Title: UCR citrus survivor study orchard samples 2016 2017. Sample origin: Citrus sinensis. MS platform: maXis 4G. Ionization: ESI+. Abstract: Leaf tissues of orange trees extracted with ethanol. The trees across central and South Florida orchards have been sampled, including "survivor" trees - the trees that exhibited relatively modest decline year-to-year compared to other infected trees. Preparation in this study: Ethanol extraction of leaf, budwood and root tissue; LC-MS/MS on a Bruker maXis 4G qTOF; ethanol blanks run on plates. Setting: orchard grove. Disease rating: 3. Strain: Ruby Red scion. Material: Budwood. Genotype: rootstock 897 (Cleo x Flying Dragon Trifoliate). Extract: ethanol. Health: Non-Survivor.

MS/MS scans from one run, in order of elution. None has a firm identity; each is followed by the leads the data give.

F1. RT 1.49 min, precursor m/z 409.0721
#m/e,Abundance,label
409.074,999,C16H18NaO11+ (precursor)
177.054,455,C10H9O3+ feruloyl acylium
233.025,180,C6H10NaO8+
145.027,101,
199.035,88,C10H8NaO3+
370.863,52,
178.054,50,
215.026,40,
378.125,37,
391.068,37,
200.036,35,
170.989,34,C4H4NaO6+
321.074,32,
169.067,31,
349.014,29,C13H10NaO10+ (loss of C3H8O)
146.032,28,
149.061,28,
179.057,28,
128.050,27,
385.004,27,
201.010,26,
253.126,26,
392.048,26,
286.015,24,
307.013,24,
316.112,24,
334.860,24,
339.095,24,
What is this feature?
Likely O-Feruloylgalactaric acid, COc1cc(C=CC(=O)OC(C(=O)O)C(O)C(O)C(O)C(=O)O)ccc1O (C16H18O11, [M+Na]+). This scan alone may not settle the call. Estimated probability 0.80.
Candidates for C16H18O11 [M+Na]+, with the chance of each: 0.80 O-Feruloylgalactaric acid, COc1cc(C=CC(=O)OC(C(=O)O)C(O)C(O)C(O)C(=O)O)ccc1O; 0.20 something else

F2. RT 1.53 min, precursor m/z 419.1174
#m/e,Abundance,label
171.066,999,C8H11O4+
139.038,398,C7H7O3+
177.050,117,
152.049,97,
154.044,89,
145.046,85,
213.076,75,C10H13O5+
145.027,61,C9H5O2+
146.031,54,
85.026,46,
353.658,43,
105.032,41,C7H5O+
163.040,41,
397.225,40,
127.035,39,
376.016,39,
164.958,36,
191.962,36,
205.173,36,
225.075,36,
108.057,35,
132.027,35,
229.038,35,
390.997,35,
417.068,35,
128.984,34,
203.062,34,
402.438,34,
What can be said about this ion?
Ion formula probably C17H23O12+. Estimated probability 0.58.

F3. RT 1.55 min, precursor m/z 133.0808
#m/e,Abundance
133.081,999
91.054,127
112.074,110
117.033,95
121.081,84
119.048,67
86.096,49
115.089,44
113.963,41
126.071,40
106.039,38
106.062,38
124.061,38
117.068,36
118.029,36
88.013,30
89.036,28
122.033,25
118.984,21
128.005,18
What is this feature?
Unknown.

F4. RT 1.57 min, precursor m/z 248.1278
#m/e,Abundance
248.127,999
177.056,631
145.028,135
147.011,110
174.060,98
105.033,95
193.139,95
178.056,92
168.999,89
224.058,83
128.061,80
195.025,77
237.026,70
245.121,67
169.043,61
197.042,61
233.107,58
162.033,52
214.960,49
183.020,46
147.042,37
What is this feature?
Ion formula probably C14H18NO3+.

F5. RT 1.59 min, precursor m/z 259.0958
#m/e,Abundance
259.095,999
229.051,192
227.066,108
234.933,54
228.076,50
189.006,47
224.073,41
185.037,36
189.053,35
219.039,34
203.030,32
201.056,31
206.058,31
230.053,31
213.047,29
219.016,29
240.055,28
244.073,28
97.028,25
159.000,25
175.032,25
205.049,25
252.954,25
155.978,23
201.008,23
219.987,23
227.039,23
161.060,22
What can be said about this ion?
Ion C15H15O4+, likely [M+H]+ of C15H14O4; structure open.

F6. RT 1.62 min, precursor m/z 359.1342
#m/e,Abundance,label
197.079,999,C10H13O4+
105.034,321,C7H5O+
151.038,256,C8H7O3+
177.053,234,C10H9O3+
179.068,194,C10H11O3+
236.993,148,
181.049,142,C9H9O4+
198.079,142,
255.071,111,C8H15O9+
160.055,105,
338.890,105,
175.072,102,
347.877,102,
163.068,99,
324.026,99,
204.150,92,
309.052,89,
213.034,86,
227.046,83,
329.080,83,
145.049,80,C6H9O4+
344.031,77,
297.122,74,
332.014,74,
136.073,71,
167.010,71,
181.021,71,
239.067,71,
What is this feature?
Ion formula probably C16H23O9+. Estimated probability 0.79.
Candidates, with the chance of each: 0.09 loganic acid, CC1C(O)CC2C(C(=O)O)=COC(OC3OC(CO)C(O)C(O)C3O)C21 as [M+H-H2O]+; 0.05 O=C(OCC(O)COC1OC(CO)C(O)C(O)C1O)c1ccccc1 as [M+H]+; 0.04 Tarennoside, O=CC1=COC(OC2OC(CO)C(O)C(O)C2O)C2C(CO)=CCC12 as [M+H]+; 0.82 something else

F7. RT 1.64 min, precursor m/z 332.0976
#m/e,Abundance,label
105.033,999,C7H5O+
123.044,254,C7H7O2+
297.060,239,C13H13O8+ (loss of H2O + NH3)
149.057,207,
279.050,167,C13H11O7+ (loss of 2 H2O + NH3)
193.033,138,C6H9O7+
195.062,125,
309.029,116,
215.023,112,
138.091,94,C8H12NO+
77.037,85,C6H5+
209.082,78,
174.942,76,
223.161,76,
226.952,76,
106.037,74,
111.045,74,C6H7O2+
157.136,71,
165.044,71,
169.052,71,
282.039,71,
143.070,69,C7H11O3+
273.074,69,
186.055,62,C11H8NO2+
255.143,62,
147.024,60,
95.047,58,
133.059,58,
What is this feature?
Ion formula probably C13H18NO9+. Estimated probability 0.58.

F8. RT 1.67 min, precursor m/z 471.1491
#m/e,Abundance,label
163.039,999,C9H7O3+
164.042,150,
129.054,121,C6H9O3+
147.065,68,C6H11O4+
220.823,62,
325.093,56,C15H17O8+
169.117,52,
127.042,48,
158.805,37,
193.051,37,
326.097,37,
143.068,36,
162.998,35,
85.030,33,
219.019,28,
362.024,28,
252.026,25,
389.042,24,
419.511,24,
120.054,24,
176.038,24,
469.145,24,
75.042,23,
153.063,22,
213.040,22,
337.000,22,
468.207,22,
155.013,21,
Annotation?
Ion formula probably C21H27O12+. Estimated probability 0.73.

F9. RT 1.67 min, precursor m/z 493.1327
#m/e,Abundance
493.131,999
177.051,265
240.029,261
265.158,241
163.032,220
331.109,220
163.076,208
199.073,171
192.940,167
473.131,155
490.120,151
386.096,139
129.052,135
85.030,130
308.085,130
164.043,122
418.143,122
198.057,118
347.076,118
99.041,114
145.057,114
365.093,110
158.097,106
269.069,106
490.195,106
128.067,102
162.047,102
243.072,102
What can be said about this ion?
Composition C21H26NaO12+; not identified further. This scan alone may not settle the call.

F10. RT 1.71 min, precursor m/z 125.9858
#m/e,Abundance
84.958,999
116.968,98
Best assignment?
Reads as inorganic or metal-containing ion. Estimated probability 0.80.

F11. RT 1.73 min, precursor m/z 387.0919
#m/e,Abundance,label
177.053,999,C10H9O3+
145.027,226,C9H5O2+
178.057,103,
117.035,54,
149.058,54,
Best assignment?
Ion C16H19O11+, likely [M+H]+ of C16H18O11; structure open. This scan alone may not settle the call. Estimated probability 0.92.
Candidates for C16H18O11 [M+H]+, with the chance of each: 0.30 O-Feruloylgalactaric acid, COc1cc(C=CC(=O)OC(C(=O)O)C(O)C(O)C(O)C(=O)O)ccc1O; 0.70 something else

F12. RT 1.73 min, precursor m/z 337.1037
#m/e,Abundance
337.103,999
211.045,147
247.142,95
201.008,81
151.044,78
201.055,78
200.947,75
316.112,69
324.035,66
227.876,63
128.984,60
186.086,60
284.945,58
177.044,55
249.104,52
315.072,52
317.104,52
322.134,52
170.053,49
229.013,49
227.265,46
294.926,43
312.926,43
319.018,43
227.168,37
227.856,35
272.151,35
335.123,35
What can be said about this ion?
Ion formula probably C18H18NaO5+. This scan alone may not settle the call.

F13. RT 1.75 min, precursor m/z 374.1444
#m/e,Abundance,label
177.055,999,C10H9O3+
195.063,939,C10H11O4+
327.163,206,
276.086,159,C14H14NO5+ (loss of C2H10O4)
328.161,155,
145.026,147,
311.869,147,
272.100,139,
135.126,135,
145.058,135,
225.095,131,C8H17O7+
244.089,131,
299.735,131,
259.110,127,
277.019,127,
237.036,123,
255.068,123,C8H15O9+
196.066,115,
309.354,115,
318.863,115,
119.048,111,C8H7O+
123.036,111,
134.042,111,
203.057,111,
240.081,111,
329.167,111,
135.040,103,
180.013,103,C4H6NO7+
What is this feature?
Ion C16H24NO9+, likely [M+NH4]+ of C16H20O9; structure open. Estimated probability 0.78.
Candidates for C16H20O9 [M+NH4]+, with the chance of each: 0.14 Feruloyl Hexoside, COc1cc(C=CC(=O)OC2OC(CO)C(O)C(O)C2O)ccc1O; 0.86 something else

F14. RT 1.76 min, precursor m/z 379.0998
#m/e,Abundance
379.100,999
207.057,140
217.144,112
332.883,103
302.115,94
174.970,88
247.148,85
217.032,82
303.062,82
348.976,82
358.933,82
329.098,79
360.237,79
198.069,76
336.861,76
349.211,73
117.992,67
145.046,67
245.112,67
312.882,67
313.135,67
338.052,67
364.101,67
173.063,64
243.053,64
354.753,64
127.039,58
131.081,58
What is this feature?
Composition C16H20NaO9+; not identified further. This ion alone may not settle the call.

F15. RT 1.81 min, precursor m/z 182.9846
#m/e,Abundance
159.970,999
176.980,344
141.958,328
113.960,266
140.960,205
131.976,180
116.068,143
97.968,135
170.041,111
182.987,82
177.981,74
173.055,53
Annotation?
Reads as inorganic or metal-containing ion. Estimated probability 0.80.

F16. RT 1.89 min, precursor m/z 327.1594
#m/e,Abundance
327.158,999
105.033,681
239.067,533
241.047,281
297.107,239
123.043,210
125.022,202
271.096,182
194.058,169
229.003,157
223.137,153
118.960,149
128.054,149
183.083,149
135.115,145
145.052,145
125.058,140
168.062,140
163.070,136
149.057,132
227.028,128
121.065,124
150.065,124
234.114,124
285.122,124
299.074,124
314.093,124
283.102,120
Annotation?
Composition C20H23O4+; not identified further. Some main peaks are unassigned, so the spectrum may be mixed.

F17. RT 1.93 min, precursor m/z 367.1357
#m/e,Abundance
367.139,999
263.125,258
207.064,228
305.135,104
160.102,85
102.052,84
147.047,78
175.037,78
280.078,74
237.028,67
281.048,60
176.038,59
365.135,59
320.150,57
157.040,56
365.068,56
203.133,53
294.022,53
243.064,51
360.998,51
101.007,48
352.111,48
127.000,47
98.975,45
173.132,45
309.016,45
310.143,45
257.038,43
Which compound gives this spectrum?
Ion formula probably C16H24NaO8+. This scan alone may not settle the call.

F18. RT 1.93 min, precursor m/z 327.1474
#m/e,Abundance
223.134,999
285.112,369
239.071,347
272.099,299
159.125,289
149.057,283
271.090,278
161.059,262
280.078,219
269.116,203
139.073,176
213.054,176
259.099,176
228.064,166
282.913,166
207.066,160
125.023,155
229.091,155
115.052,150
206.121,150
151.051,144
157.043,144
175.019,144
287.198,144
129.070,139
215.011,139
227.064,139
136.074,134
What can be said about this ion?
By mass alone: 129.070 C10H9+.

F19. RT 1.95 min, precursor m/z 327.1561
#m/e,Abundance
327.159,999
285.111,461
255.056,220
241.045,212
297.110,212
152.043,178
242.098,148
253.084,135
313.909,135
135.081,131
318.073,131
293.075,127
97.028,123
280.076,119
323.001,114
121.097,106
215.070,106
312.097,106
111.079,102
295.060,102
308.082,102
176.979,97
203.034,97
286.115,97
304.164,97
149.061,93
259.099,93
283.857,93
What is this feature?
Composition C20H23O4+; not identified further. This scan alone may not settle the call.
